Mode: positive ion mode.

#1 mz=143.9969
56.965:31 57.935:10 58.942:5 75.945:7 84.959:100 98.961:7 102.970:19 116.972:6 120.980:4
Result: Reads as inorganic or metal-containing ion. Estimated probability 0.80. Observed at 0.7 min.

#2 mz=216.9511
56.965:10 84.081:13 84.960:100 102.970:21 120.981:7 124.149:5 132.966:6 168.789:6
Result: Probably not a sample metabolite as such: calcium adduct ion, CaCH5O10+. Estimated probability 0.71. Observed at 0.7 min.

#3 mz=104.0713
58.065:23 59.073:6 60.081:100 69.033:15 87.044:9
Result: Likely formula C4H9NO2 ([M+H]+, ion C4H10NO2+). Estimated probability 0.73. Observed at 0.8 min.
Assigned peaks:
58.065: C3H8N+ (loss of CH2O2)
60.081: C3H10N+ (loss of CO2)
69.033: C4H5O+ (loss of H2O + NH3)
87.044: C4H7O2+ (loss of NH3)

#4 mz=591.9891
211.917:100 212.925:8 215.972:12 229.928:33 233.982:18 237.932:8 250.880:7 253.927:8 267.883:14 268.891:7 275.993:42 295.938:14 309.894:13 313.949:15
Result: Reads as inorganic or metal-containing ion. Estimated probability 0.80. Observed at 0.9 min.

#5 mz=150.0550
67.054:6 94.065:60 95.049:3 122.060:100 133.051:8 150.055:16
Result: Likely Pyridoxal, Cc1ncc(CO)c(C=O)c1O or a close isomer (C8H9NO3, [M+H-H2O]+). Class: Pyridines and derivatives. Estimated probability 0.73. Observed at 0.9 min.
Assigned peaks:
67.054: C5H7+ (loss of C3HNO2)
94.065: C6H8N+ (loss of C2O2)
122.060: C7H8NO+ (loss of CO)
150.055: precursor
Possible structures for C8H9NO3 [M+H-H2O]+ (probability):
Pyridoxal, Cc1ncc(CO)c(C=O)c1O (37%)
something else (63%)

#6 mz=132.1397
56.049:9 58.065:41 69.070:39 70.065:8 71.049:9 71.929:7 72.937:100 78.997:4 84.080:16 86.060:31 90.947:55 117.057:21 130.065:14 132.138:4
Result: Fragments with one fitting formula: 58.065 C3H8N+. No confident formula. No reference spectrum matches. Observed at 0.9 min.

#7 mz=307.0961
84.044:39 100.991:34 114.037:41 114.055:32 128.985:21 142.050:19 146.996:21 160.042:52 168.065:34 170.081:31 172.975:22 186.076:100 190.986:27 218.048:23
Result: Likely formula C11H18N2O6S ([M+H]+, ion C11H19N2O6S+). Estimated probability 0.82. Observed at 0.9 min.
Assigned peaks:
84.044: C4H6NO+
114.037: C5H8NS+ (loss of C6H11NO6)
114.055: C5H8NO2+ (loss of C6H11NO4S)
128.985: CH5O5S+ (loss of C10H14N2O)
142.050: C6H8NO3+ (loss of C5H11NO3S)
160.042: C6H10NO2S+ (loss of C5H9NO4)
168.065: C8H10NO3+ (loss of C3H9NO3S)
170.081: C8H12NO3+ (loss of C3H7NO3S)
186.076: C8H12NO4+ (loss of C3H7NO2S)
218.048: C8H12NO4S+ (loss of C3H7NO2)

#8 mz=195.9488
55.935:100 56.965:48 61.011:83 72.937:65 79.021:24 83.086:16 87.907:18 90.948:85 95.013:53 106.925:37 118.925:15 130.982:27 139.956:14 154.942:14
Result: Reads as inorganic or metal-containing ion. Estimated probability 0.80. Observed at 1.0 min.

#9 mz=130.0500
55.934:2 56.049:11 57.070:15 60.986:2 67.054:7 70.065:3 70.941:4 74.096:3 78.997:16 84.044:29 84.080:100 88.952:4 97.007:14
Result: Ion formula C5H8NO3+; adduct and structure open. Much of the strong signal is not assigned to this ion. Observed at 1.0 min.

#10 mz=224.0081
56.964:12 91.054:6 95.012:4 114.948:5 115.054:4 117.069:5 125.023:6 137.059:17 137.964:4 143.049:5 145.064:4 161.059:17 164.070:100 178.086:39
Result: No confident formula. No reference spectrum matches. Observed at 1.0 min.

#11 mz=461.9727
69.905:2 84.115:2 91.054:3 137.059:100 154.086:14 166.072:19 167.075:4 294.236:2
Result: Fragments with one fitting formula: 166.072 C6H8N5O+, 154.086 C8H12NO2+. No confident formula. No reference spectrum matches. Observed at 1.0 min.

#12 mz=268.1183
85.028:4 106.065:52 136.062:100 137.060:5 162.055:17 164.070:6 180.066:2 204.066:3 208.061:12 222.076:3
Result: Neutral losses: C6H10O5 to 106.065. Fragments with one fitting formula: 137.060 C8H9O2+, 136.062 C5H6N5+, 106.065 C7H8N+. No confident formula. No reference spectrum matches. Observed at 1.0 min.

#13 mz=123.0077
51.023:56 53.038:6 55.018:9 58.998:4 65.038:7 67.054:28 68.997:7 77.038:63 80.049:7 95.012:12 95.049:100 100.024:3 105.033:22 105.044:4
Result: Ion formula probably C6H3O3+. Much of the strong signal is not assigned to this ion. Observed at 1.0 min.

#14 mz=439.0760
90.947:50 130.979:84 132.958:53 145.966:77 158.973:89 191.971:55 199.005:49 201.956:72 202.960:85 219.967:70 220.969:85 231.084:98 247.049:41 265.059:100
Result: Reads as inorganic or metal-containing ion. Estimated probability 0.65. Observed at 1.0 min.

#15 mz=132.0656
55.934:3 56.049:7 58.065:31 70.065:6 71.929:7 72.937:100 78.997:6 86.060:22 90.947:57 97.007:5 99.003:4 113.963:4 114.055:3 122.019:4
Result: Likely formula C5H9NO3 ([M+H]+, ion C5H10NO3+). Much of the strong signal is not assigned to this ion. Observed at 1.1 min.

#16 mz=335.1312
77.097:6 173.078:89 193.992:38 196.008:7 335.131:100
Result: Ion formula probably C12H24NaO9+. Estimated probability 0.54. Observed at 1.3 min.
Assigned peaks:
173.078: C6H14NaO4+ (loss of C6H10O5)
335.131: precursor

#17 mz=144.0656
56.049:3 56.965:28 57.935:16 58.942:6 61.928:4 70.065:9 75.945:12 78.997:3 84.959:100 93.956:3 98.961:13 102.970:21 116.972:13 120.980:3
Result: Ion formula C6H10NO3+; adduct and structure open. Another ion of the same compound would help confirm this. Much of the strong signal is not assigned to this ion. Observed at 1.3 min.

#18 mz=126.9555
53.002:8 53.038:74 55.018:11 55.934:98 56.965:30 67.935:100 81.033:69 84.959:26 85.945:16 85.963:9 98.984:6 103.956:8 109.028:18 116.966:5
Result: Reads as inorganic or metal-containing ion. A better scan would help confirm this. Estimated probability 0.78. Observed at 1.5 min.

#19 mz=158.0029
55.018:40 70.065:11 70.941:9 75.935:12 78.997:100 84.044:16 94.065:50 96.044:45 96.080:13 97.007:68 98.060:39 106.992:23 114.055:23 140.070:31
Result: Fragments with one fitting formula: 55.018 C3H3O+. No confident formula. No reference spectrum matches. Observed at 1.5 min.

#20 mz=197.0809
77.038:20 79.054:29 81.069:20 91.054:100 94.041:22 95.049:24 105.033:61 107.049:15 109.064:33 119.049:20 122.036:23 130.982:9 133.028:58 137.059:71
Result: Likely formula C10H12O4 ([M+H]+, ion C10H13O4+). Estimated probability 0.83. Observed at 1.7 min.
Assigned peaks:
77.038: C6H5+ (loss of C4H8O4)
79.054: C6H7+ (loss of C4H6O4)
81.069: C6H9+ (loss of C4H4O4)
91.054: C7H7+ (loss of C3H6O4)
94.041: C6H6O+•
95.049: C6H7O+ (loss of C4H6O3)
105.033: C7H5O+ (loss of C3H8O3)
107.049: C7H7O+ (loss of C3H6O3)
109.064: C7H9O+ (loss of C3H4O3)
119.049: C8H7O+ (loss of C2H6O3)
122.036: C7H6O2+•
133.028: C8H5O2+ (loss of C2H8O2)
137.059: C8H9O2+ (loss of C2H4O2)
Possible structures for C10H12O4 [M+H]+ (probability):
4-[(E)-2-hydroxyethenyl]-2,6-dimethoxyphenol, COc1cc(C=CO)cc(OC)c1O (12%)
something else (88%)

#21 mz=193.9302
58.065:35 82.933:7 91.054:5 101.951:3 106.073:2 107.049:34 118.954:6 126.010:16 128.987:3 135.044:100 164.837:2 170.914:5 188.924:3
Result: No confident formula. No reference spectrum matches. Observed at 2.1 min.

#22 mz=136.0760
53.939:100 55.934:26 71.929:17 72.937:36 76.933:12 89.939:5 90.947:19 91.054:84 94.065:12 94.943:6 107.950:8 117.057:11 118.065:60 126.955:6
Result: Ion formula C8H10NO+; adduct and structure open. Much of the strong signal is not assigned to this ion. Observed at 2.3 min.

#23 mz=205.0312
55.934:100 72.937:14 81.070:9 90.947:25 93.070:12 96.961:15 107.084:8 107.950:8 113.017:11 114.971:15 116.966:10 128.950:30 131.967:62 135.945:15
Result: Probably not a sample metabolite as such: iron adduct ion, FeC10H13O+. Estimated probability 0.83. Observed at 2.4 min.

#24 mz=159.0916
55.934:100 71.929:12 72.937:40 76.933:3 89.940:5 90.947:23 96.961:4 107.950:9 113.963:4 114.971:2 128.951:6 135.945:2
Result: Ion formula probably C10H11N2+. Another ion of the same compound would help confirm this. Much of the strong signal is not assigned to this ion. Observed at 2.6 min.

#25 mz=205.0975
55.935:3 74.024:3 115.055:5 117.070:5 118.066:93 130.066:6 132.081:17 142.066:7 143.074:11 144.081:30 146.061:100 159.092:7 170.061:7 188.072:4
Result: Ion formula C11H13N2O2+; adduct and structure open. A better scan would help confirm this. Observed at 2.6 min.

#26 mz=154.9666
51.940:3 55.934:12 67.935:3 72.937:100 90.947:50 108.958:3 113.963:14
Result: Reads as inorganic or metal-containing ion. Estimated probability 0.80. Observed at 2.6 min.

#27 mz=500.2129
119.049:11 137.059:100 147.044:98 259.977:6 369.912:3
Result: Ion formula probably C23H34NO11+. Estimated probability 0.63. Observed at 2.7 min.
Assigned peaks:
119.049: C8H7O+
137.059: C8H9O2+
147.044: C9H7O2+

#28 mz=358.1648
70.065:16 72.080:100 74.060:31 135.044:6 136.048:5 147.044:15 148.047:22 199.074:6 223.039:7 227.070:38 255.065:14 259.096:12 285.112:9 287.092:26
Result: Ion formula probably C20H24NO5+. Estimated probability 0.76. Observed at 2.7 min.
Assigned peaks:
70.065: C4H8N+
72.080: C4H10N+
74.060: C3H8NO+
135.044: C8H7O2+
147.044: C9H7O2+
199.074: C13H11O2+ (loss of C7H13NO3)
227.070: C14H11O3+ (loss of C6H13NO2)
255.065: C15H11O4+ (loss of C5H13NO)
259.096: C15H15O4+ (loss of C5H9NO)
285.112: C17H17O4+ (loss of C3H7NO)

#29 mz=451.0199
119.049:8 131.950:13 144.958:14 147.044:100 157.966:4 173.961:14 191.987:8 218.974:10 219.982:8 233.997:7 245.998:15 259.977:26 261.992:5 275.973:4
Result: Reads as inorganic or metal-containing ion. Estimated probability 0.80. Observed at 2.7 min.

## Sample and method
Organism: Piper arboreum
Method: Orbitrap ID-X, LC-MS/MS
Project: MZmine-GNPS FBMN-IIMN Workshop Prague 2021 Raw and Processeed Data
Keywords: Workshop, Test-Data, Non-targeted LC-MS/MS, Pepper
